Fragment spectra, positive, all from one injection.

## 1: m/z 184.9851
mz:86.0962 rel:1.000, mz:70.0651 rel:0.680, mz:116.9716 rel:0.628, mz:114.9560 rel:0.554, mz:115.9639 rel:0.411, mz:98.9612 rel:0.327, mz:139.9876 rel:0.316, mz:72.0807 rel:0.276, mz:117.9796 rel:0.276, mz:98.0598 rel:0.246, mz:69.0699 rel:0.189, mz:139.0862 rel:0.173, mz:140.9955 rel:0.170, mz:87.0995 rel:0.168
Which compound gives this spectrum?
Likely inorganic or metal-containing ion. A better scan would help confirm this. Eluted at 3.8 min.

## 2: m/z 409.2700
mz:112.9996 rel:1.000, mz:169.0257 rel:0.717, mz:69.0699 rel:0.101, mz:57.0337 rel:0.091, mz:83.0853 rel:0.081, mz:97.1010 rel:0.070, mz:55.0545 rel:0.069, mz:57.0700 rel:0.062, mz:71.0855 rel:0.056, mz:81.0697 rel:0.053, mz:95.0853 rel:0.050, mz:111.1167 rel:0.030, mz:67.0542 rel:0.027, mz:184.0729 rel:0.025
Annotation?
Ion C20H42O6P+, likely [M+H]+ of C20H41O6P; structure open. Eluted at 3.9 min.
Annotated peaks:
169.0257 C4H10O5P+
112.9996 CH6O4P+
97.1010 C7H13+
95.0853 C7H11+
83.0853 C6H11+
81.0697 C6H9+
71.0855 C5H11+
69.0699 C5H9+
57.0700 C4H9+
57.0337 C3H5O+
55.0545 C4H7+
Candidates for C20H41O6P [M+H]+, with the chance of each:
CCCCCCCCCCCCCCCC1OCC(COP(=O)(O)OC)O1 (in silico), p=0.19
something else, p=0.81

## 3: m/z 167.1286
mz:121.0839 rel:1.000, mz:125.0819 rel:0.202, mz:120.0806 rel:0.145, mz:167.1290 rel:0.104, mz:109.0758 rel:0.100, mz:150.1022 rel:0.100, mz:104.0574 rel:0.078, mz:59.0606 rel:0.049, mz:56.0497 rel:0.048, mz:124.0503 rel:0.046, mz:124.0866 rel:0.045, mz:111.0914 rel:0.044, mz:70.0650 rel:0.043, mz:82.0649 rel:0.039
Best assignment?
Ion formula C8H15N4+; adduct and structure open. Much of the strong signal is not assigned to this ion. Eluted at 4.0 min.

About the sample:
Organism: Mus musculus
MS platform: Q Exactive
Study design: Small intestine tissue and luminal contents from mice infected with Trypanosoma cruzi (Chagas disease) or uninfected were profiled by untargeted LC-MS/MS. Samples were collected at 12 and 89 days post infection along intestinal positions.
Setting: duodenum
Material: small intestine tissue
Health: healthy
Time: 12 days post infection
Method: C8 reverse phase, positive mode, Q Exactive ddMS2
Distance from anus: 50 cm
Treatment: uninfected control
Study: Mice GIMap Small-Intestine Positive
MassIVE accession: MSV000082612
